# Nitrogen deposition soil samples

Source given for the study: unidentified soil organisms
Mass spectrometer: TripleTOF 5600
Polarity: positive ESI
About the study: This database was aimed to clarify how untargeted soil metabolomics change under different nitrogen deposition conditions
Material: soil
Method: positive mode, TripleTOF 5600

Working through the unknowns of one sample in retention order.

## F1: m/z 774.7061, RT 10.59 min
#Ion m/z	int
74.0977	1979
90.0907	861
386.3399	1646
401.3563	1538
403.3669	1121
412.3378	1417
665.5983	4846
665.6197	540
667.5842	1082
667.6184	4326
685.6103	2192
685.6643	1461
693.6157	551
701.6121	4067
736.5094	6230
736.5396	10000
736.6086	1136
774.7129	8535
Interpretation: Small ions: 90.0907 C4H12NO+, 74.0977 C4H12N+.

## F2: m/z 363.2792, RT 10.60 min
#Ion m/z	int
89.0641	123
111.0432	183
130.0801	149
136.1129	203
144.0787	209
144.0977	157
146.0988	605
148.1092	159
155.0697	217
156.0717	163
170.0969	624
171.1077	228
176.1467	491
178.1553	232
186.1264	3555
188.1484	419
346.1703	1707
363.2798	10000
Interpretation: [M+H]+ of C25H34N2; best candidate, uncertain: Bis(2,6-diisopropylphenyl)carbodiimide, CC(C)c1cccc(C(C)C)c1N=C=Nc1c(C(C)C)cccc1C(C)C. This scan alone may not settle the call. Confidence 0.63.
Ranked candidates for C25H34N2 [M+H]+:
Bis(2,6-diisopropylphenyl)carbodiimide, CC(C)c1cccc(C(C)C)c1N=C=Nc1c(C(C)C)cccc1C(C)C: 0.63
N,N'-bis[2,3-di(propan-2-yl)phenyl]methanediimine, CC(C)c1cccc(N=C=Nc2cccc(C(C)C)c2C(C)C)c1C(C)C: 0.04
N,N'-bis[2,4-di(propan-2-yl)phenyl]methanediimine, CC(C)c1ccc(N=C=Nc2ccc(C(C)C)cc2C(C)C)c(C(C)C)c1: 0.04
not listed: 0.29

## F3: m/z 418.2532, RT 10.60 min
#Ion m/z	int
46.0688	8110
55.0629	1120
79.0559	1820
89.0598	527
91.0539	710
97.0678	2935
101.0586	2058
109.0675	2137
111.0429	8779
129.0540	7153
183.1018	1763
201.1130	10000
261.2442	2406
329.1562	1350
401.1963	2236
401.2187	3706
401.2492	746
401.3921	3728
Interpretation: Small ions: 89.0598 C4H9O2+, 79.0559 C6H7+.

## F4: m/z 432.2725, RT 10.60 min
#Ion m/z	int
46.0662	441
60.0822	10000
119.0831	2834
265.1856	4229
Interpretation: Ion formula probably C25H38NO5+. Another ion of the same compound would help confirm this. Confidence 0.73.

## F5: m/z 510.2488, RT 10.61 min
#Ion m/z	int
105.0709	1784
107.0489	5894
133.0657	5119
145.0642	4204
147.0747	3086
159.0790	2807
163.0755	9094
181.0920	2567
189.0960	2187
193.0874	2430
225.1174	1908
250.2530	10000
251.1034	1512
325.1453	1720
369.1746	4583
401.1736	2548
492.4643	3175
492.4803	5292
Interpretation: The ion is C29H36NO7+. Another ion of the same compound would help confirm this. Confidence 0.91.

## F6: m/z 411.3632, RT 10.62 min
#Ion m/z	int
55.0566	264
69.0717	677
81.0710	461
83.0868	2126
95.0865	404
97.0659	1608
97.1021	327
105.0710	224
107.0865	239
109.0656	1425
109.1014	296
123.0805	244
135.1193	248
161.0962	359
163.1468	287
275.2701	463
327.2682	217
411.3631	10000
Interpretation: [M+H]+ of C29H46O; best candidate, uncertain: Stigmasta-4,22-dien-3-one, CCC(C=CC(C)C1CCC2C3CCC4=CC(=O)CCC4(C)C3CCC12C)C(C)C. Class: Steroids and steroid derivatives. Confidence 0.53.
Ranked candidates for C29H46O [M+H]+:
Stigmasta-4,22-dien-3-one, CCC(C=CC(C)C1CCC2C3CCC4=CC(=O)CCC4(C)C3CCC12C)C(C)C: 0.53
not listed: 0.47

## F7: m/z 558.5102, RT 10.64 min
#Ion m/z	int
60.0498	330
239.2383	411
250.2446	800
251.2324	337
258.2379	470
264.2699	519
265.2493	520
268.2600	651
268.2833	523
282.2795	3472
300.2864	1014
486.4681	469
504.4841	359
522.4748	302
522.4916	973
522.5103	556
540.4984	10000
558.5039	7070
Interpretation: Losses from the precursor: H2O to 540.4984. Ion formula probably C33H68NO5+. Another ion of the same compound would help confirm this. Confidence 0.85.

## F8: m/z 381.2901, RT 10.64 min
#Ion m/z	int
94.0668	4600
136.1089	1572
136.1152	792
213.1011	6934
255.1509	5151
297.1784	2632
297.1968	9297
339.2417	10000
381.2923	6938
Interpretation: Losses from the precursor: C3H6 to 339.2417. Tentatively 1,3-bis[2,6-di(propan-2-yl)phenyl]urea, CC(C)c1cccc(C(C)C)c1NC(=O)Nc1c(C(C)C)cccc1C(C)C or a related isomer (C25H36N2O, [M+H]+). Class: Benzene and substituted derivatives. Confidence 0.52.
Ranked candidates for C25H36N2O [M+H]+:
1,3-bis[2,6-di(propan-2-yl)phenyl]urea, CC(C)c1cccc(C(C)C)c1NC(=O)Nc1c(C(C)C)cccc1C(C)C: 0.37
not listed: 0.63

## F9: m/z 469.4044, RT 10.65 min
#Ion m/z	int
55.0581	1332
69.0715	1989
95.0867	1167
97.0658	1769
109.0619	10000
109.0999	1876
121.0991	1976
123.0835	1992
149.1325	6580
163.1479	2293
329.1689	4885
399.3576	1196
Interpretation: Small ions: 95.0867 C7H11+, 69.0715 C5H9+.

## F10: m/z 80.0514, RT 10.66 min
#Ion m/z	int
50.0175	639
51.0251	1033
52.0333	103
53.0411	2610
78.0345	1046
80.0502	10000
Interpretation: Losses from the precursor: HCN to 53.0411. Small ions: 78.0345 C5H4N+.

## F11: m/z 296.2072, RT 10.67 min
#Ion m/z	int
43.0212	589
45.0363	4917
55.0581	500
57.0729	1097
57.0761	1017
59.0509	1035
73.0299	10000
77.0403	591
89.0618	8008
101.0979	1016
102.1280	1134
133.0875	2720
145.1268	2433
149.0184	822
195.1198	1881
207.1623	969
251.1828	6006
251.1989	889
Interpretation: Small ions: 102.1280 C6H16N+, 73.0299 C3H5O2+.

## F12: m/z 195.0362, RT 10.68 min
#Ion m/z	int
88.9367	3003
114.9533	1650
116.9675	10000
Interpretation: Reads as inorganic or metal-containing ion. Confidence 0.80.

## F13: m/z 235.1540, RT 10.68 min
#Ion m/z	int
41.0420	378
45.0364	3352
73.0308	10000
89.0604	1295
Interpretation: The ion is C11H23O5+. This scan alone may not settle the call. Much of the strong signal is not assigned to this ion.

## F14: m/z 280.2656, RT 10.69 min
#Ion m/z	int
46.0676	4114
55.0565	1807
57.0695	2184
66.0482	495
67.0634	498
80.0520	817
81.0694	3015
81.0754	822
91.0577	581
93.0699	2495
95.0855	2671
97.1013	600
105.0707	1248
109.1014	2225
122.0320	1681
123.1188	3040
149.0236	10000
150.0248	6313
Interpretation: Ion formula probably C18H34NO+. May be an in-source fragment. Much of the strong signal is not assigned to this ion.

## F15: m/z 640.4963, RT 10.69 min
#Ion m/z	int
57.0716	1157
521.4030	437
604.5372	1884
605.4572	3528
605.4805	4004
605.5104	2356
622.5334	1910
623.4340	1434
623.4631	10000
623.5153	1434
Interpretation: Losses from the precursor: H2O + NH3 to 605.4572. Candidate ion formulas, none certain: C40H66NO5+ 0.16.

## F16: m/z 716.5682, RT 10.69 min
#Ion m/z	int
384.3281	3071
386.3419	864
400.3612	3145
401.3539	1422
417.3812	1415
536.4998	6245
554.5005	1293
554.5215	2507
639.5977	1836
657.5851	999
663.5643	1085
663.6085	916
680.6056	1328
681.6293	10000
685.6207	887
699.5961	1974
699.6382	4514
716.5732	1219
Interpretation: Losses from the precursor: C6H12O6 to 536.4998. Ion formula probably C40H78NO9+.

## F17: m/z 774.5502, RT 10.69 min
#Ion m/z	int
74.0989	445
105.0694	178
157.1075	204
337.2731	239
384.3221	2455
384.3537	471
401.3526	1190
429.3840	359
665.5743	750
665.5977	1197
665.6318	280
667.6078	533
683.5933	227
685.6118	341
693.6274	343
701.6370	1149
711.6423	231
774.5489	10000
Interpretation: Ion formula probably C43H77NNaO9+. Another ion of the same compound would help confirm this.

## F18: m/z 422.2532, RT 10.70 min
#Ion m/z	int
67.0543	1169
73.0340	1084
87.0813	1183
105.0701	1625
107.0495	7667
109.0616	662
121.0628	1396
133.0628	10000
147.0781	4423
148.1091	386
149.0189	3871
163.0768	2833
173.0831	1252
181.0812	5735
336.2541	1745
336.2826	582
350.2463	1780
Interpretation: Losses from the precursor: C3H2O3 to 336.2541. Ion formula probably C23H36NO6+. Another ion of the same compound would help confirm this.

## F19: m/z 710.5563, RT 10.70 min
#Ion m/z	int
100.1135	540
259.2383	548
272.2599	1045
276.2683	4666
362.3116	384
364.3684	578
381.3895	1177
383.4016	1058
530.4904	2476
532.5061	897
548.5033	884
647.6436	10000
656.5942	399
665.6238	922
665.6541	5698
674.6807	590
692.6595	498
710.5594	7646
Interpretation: Losses from the precursor: C6H12O6 to 530.4904. The ion is C41H76NO8+.

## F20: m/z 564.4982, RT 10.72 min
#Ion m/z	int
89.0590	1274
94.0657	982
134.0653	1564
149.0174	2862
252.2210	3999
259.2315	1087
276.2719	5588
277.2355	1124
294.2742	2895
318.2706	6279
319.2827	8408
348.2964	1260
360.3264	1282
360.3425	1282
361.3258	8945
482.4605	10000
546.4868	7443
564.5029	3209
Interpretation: Losses from the precursor: H2O to 546.4868. Ion formula probably C35H66NO4+.

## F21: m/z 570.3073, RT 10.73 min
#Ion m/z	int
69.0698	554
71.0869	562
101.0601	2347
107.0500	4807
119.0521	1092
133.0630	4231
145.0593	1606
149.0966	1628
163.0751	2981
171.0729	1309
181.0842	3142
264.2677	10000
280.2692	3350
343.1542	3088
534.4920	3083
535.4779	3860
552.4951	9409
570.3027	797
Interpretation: Small ions: 145.0593 C5H9N2O3+, 71.0869 C5H11+, 69.0698 C5H9+.

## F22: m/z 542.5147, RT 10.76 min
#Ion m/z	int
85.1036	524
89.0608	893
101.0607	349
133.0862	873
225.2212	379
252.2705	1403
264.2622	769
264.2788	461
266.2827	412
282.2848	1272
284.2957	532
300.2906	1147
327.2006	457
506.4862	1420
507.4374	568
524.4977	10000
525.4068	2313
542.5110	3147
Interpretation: Ion formula probably C33H68NO4+. This spectrum alone may not be enough to confirm it.

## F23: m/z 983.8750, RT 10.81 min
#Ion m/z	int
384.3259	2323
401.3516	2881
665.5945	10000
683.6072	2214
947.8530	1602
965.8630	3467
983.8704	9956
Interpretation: Losses from the precursor: H2O to 965.8630, 2 H2O to 947.8530.

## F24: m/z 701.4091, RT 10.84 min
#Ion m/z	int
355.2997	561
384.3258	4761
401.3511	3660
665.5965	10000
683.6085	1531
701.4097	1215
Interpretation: Ion formula probably C42H63KO4P+. Another ion of the same compound would help confirm this.

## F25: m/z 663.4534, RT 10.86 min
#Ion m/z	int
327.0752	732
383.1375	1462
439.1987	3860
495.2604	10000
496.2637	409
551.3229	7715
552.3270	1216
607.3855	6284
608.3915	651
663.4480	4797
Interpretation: The ion is C42H64O4P+. This scan alone may not settle the call. Much of the strong signal is not assigned to this ion.
